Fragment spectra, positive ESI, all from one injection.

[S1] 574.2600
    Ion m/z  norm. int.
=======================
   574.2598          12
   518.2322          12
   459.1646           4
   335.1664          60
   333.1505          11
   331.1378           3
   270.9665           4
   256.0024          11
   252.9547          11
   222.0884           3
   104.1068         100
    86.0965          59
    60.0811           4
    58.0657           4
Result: Small ions: 104.1068 C5H14NO+, 86.0965 C5H12N+. Often a marker: 104.1068 (choline), 86.0965 (leucine or isoleucine immonium); isomers are possible. Formula: undetermined. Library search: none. Eluted at 6.0 min.

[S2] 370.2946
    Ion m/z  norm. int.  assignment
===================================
   370.2950          46 precursor
   311.2215           5 C18H31O4+
   191.1796           4   C14H23+
    85.0284         100   C4H5O2+
    60.0811          16   C3H10N+
Result: C21H40NO4+; most likely C21H40NO4 as [M]+. No structure assigned. Class: Fatty Acyls. Eluted at 5.7 min.

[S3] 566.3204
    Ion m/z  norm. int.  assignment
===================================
   566.3228           5 precursor
   507.2459          39 C25H41NaO7P+
   425.2892           4
   383.2566          14
   184.0732           4
   146.9815         100 C2H5NaO4P+
   119.0856           6    C9H11+
   104.1068          16  C5H14NO+
    93.0698           5     C7H9+
    91.0539           5     C7H7+
    86.0965          43   C5H12N+
    81.0700           6     C6H9+
    79.0544           5     C6H7+
    67.0546           7     C5H7+
Result: C28H50NNaO7P+; most likely C28H50NO7P as [M+Na]+. No structure assigned. Eluted at 6.0 min.

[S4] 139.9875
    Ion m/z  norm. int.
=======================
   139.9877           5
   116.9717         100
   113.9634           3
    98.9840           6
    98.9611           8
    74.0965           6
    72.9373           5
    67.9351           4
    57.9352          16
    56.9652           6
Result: Likely inorganic or metal-containing ion. Eluted at 6.0 min.

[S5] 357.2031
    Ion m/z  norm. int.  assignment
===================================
   357.2031         100 precursor
   321.3393           1
   249.1091          17 C12H18NaO4+
   247.1295           8 C13H20NaO3+
   217.0728           1
   209.0775           1 C9H14NaO4+
   131.0854           1   C10H11+
   122.9514           1
   119.9812           1
   107.0850           1    C8H11+
    83.0659           1
Result: C20H30NaO4+; most likely C20H30O4 as [M+Na]+. No structure assigned. Eluted at 6.0 min.
Ranked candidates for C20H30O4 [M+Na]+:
- bis[(4-methylcyclohex-3-en-1-yl)methyl] butanedioate, CC1=CCC(COC(=O)CCC(=O)OCC2CC=C(C)CC2)CC1 10%
- COC(=O)C(C(=O)OC1CC2CCC1CC2)C1CC2CCC1CC2 4%
- none of these 86%

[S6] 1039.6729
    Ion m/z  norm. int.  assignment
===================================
   980.6045           8
   775.7150           8
   648.1477           9
   520.3372          15
   385.8712           8
   184.0732          88 C5H15NO4P+
   120.0806          13   C8H10N+
   104.1068         100  C5H14NO+
   101.1119           6
    86.0964          37   C5H12N+
    84.0806           6   C5H10N+
    72.0808           6   C4H10N+
    70.0653          24    C4H8N+
Result: Tentative composition C52H101N2O14P2+. Eluted at 6.0 min.

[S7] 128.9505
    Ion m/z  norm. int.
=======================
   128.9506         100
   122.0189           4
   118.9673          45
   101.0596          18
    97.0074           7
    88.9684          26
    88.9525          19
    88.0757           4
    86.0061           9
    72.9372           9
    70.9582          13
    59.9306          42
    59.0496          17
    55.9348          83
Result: Likely inorganic or metal-containing ion. Eluted at 6.0 min.

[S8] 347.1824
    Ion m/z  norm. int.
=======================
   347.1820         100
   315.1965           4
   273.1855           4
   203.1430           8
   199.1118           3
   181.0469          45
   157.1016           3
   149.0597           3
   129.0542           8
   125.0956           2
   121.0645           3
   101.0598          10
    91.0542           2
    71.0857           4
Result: Small ions: 157.1016 C12H13+, 129.0542 C6H9O3+, 121.0645 C8H9O+, 101.0598 C5H9O2+, 91.0542 C7H7+, 71.0857 C5H11+. Formula: undetermined. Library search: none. Eluted at 5.8 min.

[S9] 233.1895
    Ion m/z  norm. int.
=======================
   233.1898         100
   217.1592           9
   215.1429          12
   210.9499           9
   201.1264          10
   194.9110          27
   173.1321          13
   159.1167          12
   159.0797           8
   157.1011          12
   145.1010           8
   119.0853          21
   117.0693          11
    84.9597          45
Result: The ion is C16H25O+. This scan alone may not settle the call. Eluted at 5.9 min.

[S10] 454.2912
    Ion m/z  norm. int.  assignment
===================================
   448.3525           3
   393.2399          21 C19H38O6P+
   300.2903           4 C18H38NO2+
   283.2827           6
   282.2787         100 C18H36NO+
   238.8348           4
   155.8270           3
   155.0101          18  C3H8O5P+
   104.1067          22  C5H14NO+
    98.9841           5    H4O4P+
    86.0962           3
Result: Likely the lipid LPE 16:0 (C21H44NO7P, [M+H]+). Eluted at 5.7 min.

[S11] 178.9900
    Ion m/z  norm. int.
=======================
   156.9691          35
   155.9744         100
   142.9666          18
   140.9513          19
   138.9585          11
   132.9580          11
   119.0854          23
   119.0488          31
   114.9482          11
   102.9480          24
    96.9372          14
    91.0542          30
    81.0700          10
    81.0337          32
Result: Likely inorganic or metal-containing ion. Eluted at 5.8 min.

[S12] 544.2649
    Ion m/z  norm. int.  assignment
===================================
   359.2586          13 C23H35O3+
   173.1321           9   C13H17+
   173.0204          10 C3H10O6P+
   155.0107           9  C3H8O5P+
   131.0856          14   C10H11+
   119.0858          10    C9H11+
   107.0854          11    C8H11+
   106.0497          79  C3H8NO3+
    98.9839          39    H4O4P+
    93.0696          13     C7H9+
    91.0541          16     C7H7+
    88.0394         100  C3H6NO2+
    67.0545          12     C5H7+
    60.0447          11   C2H6NO+
Result: A weak lead: LPS 20:5, C26H42NO9P, [M+H]+. Eluted at 5.7 min.

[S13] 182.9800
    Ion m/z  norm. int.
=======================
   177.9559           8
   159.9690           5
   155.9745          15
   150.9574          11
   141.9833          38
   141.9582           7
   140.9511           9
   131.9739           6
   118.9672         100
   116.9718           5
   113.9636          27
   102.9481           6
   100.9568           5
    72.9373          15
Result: Likely inorganic or metal-containing ion. Eluted at 5.8 min.

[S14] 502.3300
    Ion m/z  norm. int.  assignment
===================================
   502.3283          83 precursor
   443.2543           9 C23H40O6P+
   361.2731          10 C23H37O3+
   184.0732           5 C5H15NO4P+
   163.0153          33  C5H8O4P+
   124.9996          32  C2H6O4P+
   119.0852           4
    95.0853          15    C7H11+
    93.0698           3
    86.0964         100   C5H12N+
    81.0699          11     C6H9+
    71.0733           5
    67.0545          10     C5H7+
    62.0604          15   C2H8NO+
Result: C26H49NO6P+; most likely C26H48NO6P as [M+H]+. No structure assigned. Eluted at 6.0 min.

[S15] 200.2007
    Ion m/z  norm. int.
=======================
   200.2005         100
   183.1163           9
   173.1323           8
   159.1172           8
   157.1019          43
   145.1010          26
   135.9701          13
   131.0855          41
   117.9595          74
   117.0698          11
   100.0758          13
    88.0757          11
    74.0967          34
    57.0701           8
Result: The ion is C12H26NO+. This scan alone may not settle the call. Some main peaks are unassigned, so the spectrum may be mixed. Eluted at 6.0 min.

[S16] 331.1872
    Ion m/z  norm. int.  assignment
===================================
   331.1873         100 precursor
   313.1795           6
   299.1995          18
   281.1896          14
   271.2059          12
   253.1950           6
   201.1281           5  C14H17O+
   155.0853           6   C12H11+
   131.0856           5   C10H11+
   121.0652           5    C8H9O+
   119.0855           5    C9H11+
   105.0697           5     C8H9+
    81.0701           7     C6H9+
    67.0545           6     C5H7+
Result: Tentative composition C18H28NaO4+. Eluted at 5.8 min.

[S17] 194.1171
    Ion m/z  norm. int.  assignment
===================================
   194.1172         100 precursor
   148.9767           3
   135.0438          65   C8H7O2+
   129.9788           3
   112.9781           3
   111.9681           5
   107.0491           3    C7H7O+
    71.9522           2
    58.0655          19    C3H8N+
Result: [M]+ of C11H16NO2; best candidate, uncertain: (4-carboxyphenyl)methyl-trimethylazanium, C[N+](C)(C)Cc1ccc(C(=O)O)cc1. Eluted at 5.8 min.
Ranked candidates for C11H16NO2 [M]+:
- (4-carboxyphenyl)methyl-trimethylazanium, C[N+](C)(C)Cc1ccc(C(=O)O)cc1 57%
- (3-carboxyphenyl)methyl-trimethylazanium, C[N+](C)(C)Cc1cccc(C(=O)O)c1 6%
- none of these 37%

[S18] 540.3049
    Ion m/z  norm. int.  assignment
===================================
   481.2326          27 C23H39NaO7P+
   184.0736           6
   146.9817          16 C2H5NaO4P+
   104.1069         100  C5H14NO+
    86.0965          22   C5H12N+
Result: C26H48NNaO7P+; most likely C26H48NO7P as [M+Na]+. No structure assigned. Eluted at 5.7 min.

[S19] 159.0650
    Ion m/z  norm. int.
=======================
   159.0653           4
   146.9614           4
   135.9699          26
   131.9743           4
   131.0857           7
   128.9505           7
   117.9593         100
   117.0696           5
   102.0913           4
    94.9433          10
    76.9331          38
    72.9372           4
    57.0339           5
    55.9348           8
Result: Tentative composition C7H11O4+. This scan alone may not settle the call. Some main peaks are unassigned, so the spectrum may be mixed. Eluted at 5.9 min.

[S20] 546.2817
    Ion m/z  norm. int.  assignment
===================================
   361.2729         100 C23H37O3+
   203.1792          38   C15H23+
   133.1009          23   C10H13+
   119.0854          27    C9H11+
   117.0698          19     C9H9+
   105.0698          27     C8H9+
    95.0852          41    C7H11+
    93.0699          28     C7H9+
    91.0541          37     C7H7+
    88.0393          21  C3H6NO2+
    81.0699          39     C6H9+
    79.0544          33     C6H7+
    69.0701          18     C5H9+
    67.0544          31     C5H7+
Result: A weak lead: LPS 20:4, C26H44NO9P, [M+H]+. Eluted at 5.9 min.

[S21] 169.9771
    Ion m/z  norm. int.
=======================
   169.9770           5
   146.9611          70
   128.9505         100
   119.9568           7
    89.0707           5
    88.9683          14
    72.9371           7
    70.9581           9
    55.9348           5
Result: Likely inorganic or metal-containing ion. Eluted at 5.7 min.

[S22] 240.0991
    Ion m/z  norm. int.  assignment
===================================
   240.0995         100 precursor
   186.7835           5
   181.0256          35 C5H10O5P+
   169.1012           8
   125.9325           6
   124.9997          60  C2H6O4P+
    89.0598           7   C4H9O2+
    86.0965          53   C5H12N+
    84.9594           6
    73.9540           5
Result: The ion is C8H19NO5P+. Eluted at 5.9 min.
Ranked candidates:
- Glycero-3-phosphocholine, C[N+](C)(C)CCOP(=O)([O-])OCC(O)CO as [M+H-H2O]+ 30%
- C[N+](C)(C)CCOP(=O)(O)OCCC=O as [M]+ 21%
- C[N+](C)(C)CCOP(=O)([O-])OCC1CO1 as [M+H]+ 6%
- 2-oxopropyl 2-(trimethylazaniumyl)ethyl phosphate, CC(=O)COP(=O)([O-])OCC[N+](C)(C)C as [M]+ 6%
- none of these 37%

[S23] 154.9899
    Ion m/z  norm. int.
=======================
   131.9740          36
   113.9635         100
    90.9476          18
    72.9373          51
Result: Likely inorganic or metal-containing ion. Eluted at 5.7 min.

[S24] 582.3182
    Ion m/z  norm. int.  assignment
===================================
   582.3170           5 precursor
   184.0730          86 C5H15NO4P+
   124.9997           8  C2H6O4P+
   104.1068         100  C5H14NO+
    86.0964          24   C5H12N+
    60.0811           6   C3H10N+
Result: Tentative composition C30H49NO8P+. Eluted at 5.7 min.

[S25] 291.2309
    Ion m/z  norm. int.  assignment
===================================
   291.2307          91 precursor
   259.1684         100
   231.1742          41  C16H23O+
   149.1322          38   C11H17+
   147.1164          30   C11H15+
   135.1163          49   C10H15+
   129.0543          86
   121.1008          33    C9H13+
   107.0853          30    C8H11+
   101.0597          82   C5H9O2+
    95.0853          33    C7H11+
    93.0698          44     C7H9+
    81.0699          36     C6H9+
    67.0545          31     C5H7+
Result: The ion is C19H31O2+. Eluted at 5.8 min.

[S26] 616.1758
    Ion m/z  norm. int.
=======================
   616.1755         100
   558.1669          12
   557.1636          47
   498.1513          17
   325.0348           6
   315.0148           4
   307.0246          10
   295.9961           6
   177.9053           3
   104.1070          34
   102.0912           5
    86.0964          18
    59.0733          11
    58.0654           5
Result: Small ions: 104.1070 C5H14NO+, 102.0912 C5H12NO+, 86.0964 C5H12N+, 58.0654 C3H8N+. Often a marker: 104.1070 (choline), 86.0964 (leucine or isoleucine immonium); isomers are possible. Formula: undetermined. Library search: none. Eluted at 6.0 min.

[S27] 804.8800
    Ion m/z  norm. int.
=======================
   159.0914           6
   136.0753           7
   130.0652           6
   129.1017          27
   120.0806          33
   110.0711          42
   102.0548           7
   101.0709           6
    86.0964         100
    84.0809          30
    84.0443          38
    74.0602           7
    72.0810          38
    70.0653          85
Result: Small ions: 159.0914 C10H11N2+, 136.0753 C8H10NO+, 130.0652 C9H8N+, 120.0806 C8H10N+, 110.0711 C5H8N3+, 102.0548 C4H8NO2+, 101.0709 C4H9N2O+, 86.0964 C5H12N+, 84.0809 C5H10N+, 84.0443 C4H6NO+, 74.0602 C3H8NO+, 72.0810 C4H10N+, 70.0653 C4H8N+. Often a marker: 120.0806 (phenylalanine immonium), 110.0711 (histidine immonium), 84.0809 (lysine or pipecolate immonium); isomers are possible. Formula: undetermined. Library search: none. Eluted at 5.9 min.

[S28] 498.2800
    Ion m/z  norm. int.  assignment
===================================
   314.2759          11
   313.2732         100 C19H37O3+
   184.0733          15 C5H15NO4P+
   167.9793           6
   124.9371           5
   109.1007           4    C8H13+
    95.0854          15    C7H11+
    88.0394           4
    85.1012          10    C6H13+
    83.0855           4
    81.0698          10     C6H9+
    71.0859          18    C5H11+
    57.0702          16     C4H9+
    57.0339           3
Result: Likely the lipid LPS 16:0 (C22H44NO9P, [M+H]+). Eluted at 6.1 min.

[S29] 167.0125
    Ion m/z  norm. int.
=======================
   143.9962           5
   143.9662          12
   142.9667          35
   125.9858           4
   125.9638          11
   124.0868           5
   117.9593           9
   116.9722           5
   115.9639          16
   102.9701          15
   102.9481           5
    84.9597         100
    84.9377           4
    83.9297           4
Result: Likely inorganic or metal-containing ion. Eluted at 6.0 min.

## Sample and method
Organism: Mus musculus
Acquired on: Q Exactive
Preparation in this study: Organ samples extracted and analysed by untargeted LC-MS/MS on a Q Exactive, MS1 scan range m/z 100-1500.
Sex: female
Title: ABX 3D Mouse Plates 22-28
Keywords: 3DMouse
